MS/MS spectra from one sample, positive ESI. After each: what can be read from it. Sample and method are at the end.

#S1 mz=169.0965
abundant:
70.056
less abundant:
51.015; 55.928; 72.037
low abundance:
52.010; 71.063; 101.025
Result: Ion formula probably C8H13N2O2+. This scan alone may not settle the call. Some main peaks are unassigned, so the spectrum may be mixed. Eluted at 37 s.

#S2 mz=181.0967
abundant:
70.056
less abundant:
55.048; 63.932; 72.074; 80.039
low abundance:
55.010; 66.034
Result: Ion formula probably C9H13N2O2+. This scan alone may not settle the call. Some main peaks are unassigned, so the spectrum may be mixed. Eluted at 35 s.

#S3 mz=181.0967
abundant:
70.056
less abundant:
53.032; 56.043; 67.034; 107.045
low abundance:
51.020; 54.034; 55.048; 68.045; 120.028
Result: Ion formula probably C9H13N2O2+. Some main peaks are unassigned, so the spectrum may be mixed. Eluted at 36 s.

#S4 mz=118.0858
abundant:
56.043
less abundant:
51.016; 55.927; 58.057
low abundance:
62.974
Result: The ion is C5H12NO2+. Some main peaks are unassigned, so the spectrum may be mixed. Eluted at 36 s.

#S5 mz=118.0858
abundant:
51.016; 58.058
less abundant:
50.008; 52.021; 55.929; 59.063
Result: The ion is C5H12NO2+. This scan alone may not settle the call. Some main peaks are unassigned, so the spectrum may be mixed. Eluted at 35 s.

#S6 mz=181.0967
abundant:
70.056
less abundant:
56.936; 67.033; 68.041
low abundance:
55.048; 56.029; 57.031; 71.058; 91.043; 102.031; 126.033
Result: Ion formula probably C9H13N2O2+. This scan alone may not settle the call. Some main peaks are unassigned, so the spectrum may be mixed. Eluted at 38 s.

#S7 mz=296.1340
abundant:
57.026; 120.027; 121.037; 122.045; 164.073
less abundant:
66.012; 67.021; 69.037; 71.051; 93.020; 93.037; 94.027; 96.044 [C5H6NO+]; 108.036; 123.050; 149.053
low abundance:
55.012; 59.039; 66.028; 68.028; 71.005; 72.932; 73.022; 79.020; 81.021; 81.036; 85.020; 95.037; 95.048; 105.017 [C3H5O4+]; 118.852; 119.020; 137.063; 147.057; 170.046; 183.028
Result: [M+H]+ of C12H17N5O4, probably N6,N6-Dimethyladenosine, CN(C)c1ncnc2c1ncn2C1OC(CO)C(O)C1O. This scan alone may not settle the call. Estimated probability 0.73. Eluted at 39 s.
Possible structures for C12H17N5O4 [M+H]+ (probability): N6,N6-Dimethyladenosine, CN(C)c1ncnc2c1ncn2C1OC(CO)C(O)C1O (0.73) | none of these (0.27)

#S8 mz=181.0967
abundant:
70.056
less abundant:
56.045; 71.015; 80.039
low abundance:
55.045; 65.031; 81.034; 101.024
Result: Ion formula probably C9H13N2O2+. This scan alone may not settle the call. Some main peaks are unassigned, so the spectrum may be mixed. Eluted at 37 s.

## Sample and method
Species: Antarctic bacteria
MS platform: Agilent QTOF
Study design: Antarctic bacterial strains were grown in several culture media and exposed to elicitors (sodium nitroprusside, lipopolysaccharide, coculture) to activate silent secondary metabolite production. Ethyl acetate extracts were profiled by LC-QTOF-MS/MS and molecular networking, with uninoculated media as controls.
This injection: medium: IMA
Study: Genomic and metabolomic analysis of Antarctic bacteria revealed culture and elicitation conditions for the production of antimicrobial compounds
Keywords: Metabolome, Antarctic, Bacteria
